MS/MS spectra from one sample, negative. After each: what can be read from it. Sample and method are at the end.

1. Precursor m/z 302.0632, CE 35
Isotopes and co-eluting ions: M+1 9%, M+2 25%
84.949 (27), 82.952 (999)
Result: Reads as inorganic or metal-containing ion. Observed at 4.0 min.

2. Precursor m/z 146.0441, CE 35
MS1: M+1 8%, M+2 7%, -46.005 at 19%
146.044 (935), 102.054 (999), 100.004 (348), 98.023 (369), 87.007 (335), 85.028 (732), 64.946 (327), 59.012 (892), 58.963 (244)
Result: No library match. No confident formula. Mass differences fit CO2 to 102.054. Low-mass fragments fit 100.004 C3H2NO3-. Observed at 3.9 min.

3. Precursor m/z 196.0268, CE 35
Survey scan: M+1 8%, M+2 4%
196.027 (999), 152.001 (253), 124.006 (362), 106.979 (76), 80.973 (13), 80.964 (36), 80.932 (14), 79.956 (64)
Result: Likely formula C5H11NO5S ([M-H]-, ion C5H10NO5S-). Observed at 3.9 min.

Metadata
Organism or sample type: Mus musculus
MS platform: Thermo Q Exactive Orbitrap
Treatment: 13C-glucose infusion of dam for 3 hours
Genotype: wild type dam
Material: fetal brain
Health: normal pregnancy (euglycemic)
Time: embryonic day 15
This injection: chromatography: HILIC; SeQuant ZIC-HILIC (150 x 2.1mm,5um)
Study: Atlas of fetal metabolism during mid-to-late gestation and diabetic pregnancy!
